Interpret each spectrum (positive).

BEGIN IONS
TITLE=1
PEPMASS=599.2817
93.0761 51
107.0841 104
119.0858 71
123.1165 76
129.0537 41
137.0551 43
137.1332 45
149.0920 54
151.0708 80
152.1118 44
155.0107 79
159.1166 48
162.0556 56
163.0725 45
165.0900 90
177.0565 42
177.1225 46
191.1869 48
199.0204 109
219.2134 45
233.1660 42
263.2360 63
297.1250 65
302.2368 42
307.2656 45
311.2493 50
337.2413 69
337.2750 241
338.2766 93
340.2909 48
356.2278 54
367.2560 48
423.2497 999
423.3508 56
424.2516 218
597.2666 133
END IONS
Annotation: Losses from the precursor: C6H8O6 to 423.2497. Ion formula probably C31H44NaO10+. Elutes at 363 s.

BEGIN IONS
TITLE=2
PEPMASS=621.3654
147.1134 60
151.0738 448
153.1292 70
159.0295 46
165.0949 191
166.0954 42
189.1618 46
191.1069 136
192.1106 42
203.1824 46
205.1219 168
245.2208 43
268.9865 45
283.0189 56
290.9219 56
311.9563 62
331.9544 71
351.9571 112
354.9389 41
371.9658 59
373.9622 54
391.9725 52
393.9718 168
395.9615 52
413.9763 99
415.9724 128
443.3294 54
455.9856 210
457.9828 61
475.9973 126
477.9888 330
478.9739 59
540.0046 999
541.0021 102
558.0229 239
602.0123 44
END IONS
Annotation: Fragments: 443.3294 C32H43O+, 205.1219 C13H17O2+, 191.1069 C12H15O2+, 189.1618 C14H21+, 159.0295 C6H7O5+, 151.0738 C9H11O2+. Ion formula probably C34H53O10+. Much of the strong signal is not assigned to this ion. Elutes at 364 s.

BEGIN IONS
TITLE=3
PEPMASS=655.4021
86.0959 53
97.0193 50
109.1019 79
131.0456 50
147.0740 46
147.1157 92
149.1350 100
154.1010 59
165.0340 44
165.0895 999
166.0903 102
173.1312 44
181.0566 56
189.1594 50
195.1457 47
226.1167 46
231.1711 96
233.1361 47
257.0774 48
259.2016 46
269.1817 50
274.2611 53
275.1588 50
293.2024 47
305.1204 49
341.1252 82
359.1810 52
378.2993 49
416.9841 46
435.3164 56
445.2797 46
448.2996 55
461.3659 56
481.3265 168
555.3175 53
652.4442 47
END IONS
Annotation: Ion formula probably C35H59O11+. This scan alone may not settle the call. Elutes at 367 s.

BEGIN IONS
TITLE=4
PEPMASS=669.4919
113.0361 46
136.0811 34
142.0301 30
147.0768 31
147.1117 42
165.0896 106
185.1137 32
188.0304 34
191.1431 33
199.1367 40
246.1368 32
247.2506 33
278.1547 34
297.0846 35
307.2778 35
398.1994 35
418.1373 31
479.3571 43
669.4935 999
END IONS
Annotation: Ion formula probably C36H70NaO9+. Another ion of the same compound would help confirm this. Elutes at 369 s.

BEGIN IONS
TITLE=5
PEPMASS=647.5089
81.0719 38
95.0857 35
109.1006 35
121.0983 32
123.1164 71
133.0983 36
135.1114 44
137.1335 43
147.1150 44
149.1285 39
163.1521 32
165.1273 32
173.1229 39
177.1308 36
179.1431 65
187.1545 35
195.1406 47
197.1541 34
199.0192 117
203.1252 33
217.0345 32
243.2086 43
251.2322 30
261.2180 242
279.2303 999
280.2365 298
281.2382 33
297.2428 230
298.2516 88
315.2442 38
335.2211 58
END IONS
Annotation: Main product ions: 297.2428 C18H33O3+, 279.2303 C18H31O2+. Ion formula probably C36H71O9+. Elutes at 370 s.

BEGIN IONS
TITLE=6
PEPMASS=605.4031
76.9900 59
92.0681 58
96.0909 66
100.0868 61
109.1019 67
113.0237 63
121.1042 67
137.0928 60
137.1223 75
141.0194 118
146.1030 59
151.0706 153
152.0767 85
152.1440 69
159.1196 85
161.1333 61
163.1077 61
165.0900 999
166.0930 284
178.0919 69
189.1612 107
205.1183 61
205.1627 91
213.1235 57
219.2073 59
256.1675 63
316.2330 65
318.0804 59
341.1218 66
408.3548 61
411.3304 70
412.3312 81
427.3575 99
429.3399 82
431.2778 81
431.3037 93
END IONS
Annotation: Ion formula probably C35H57O8+. This scan alone may not settle the call. Elutes at 372 s.

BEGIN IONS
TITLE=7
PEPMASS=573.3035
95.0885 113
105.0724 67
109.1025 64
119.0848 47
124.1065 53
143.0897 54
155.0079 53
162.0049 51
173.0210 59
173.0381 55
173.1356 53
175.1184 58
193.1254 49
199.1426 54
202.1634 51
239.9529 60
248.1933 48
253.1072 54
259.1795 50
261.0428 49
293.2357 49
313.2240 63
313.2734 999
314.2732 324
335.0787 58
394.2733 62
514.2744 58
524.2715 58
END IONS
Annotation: Fragment formulas: 313.2734 C19H37O3+, 253.1072 C13H17O5+, 173.0210 C3H10O6P+, 119.0848 C9H11+. Probably LPI 16:0, C25H49O12P, as [M+H]+. Elutes at 377 s.

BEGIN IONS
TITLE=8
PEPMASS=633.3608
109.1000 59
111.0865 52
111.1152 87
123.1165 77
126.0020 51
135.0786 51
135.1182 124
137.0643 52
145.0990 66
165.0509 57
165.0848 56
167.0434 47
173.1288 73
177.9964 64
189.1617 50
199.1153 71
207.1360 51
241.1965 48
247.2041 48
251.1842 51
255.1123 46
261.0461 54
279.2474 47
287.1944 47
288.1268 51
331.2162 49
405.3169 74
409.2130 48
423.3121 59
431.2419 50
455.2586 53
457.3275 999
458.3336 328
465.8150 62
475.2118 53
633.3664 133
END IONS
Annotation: Losses from the precursor: C6H8O6 to 457.3275. Main product ions: 405.3169 C22H45O6+, 123.1165 C9H15+, 109.1000 C8H13+. Ion formula probably C33H54NaO10+. Elutes at 379 s.

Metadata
Organism or sample type: Mus musculus
Mass spectrometer: maXis
Run details: health: healthy; background: antibiotic treated (ampicillin, vancomycin, neomycin, metronidazole); method: C18 reverse phase, ESI positive, maXis Impact HD; treatment: gavage of Tyrosocholic acid; material: feces; extract: methanol-water (7:3)
Study: Antibiotic Mice All Tissue
Keywords: Antibiotics, Bile Acids, Mice tissue
Repository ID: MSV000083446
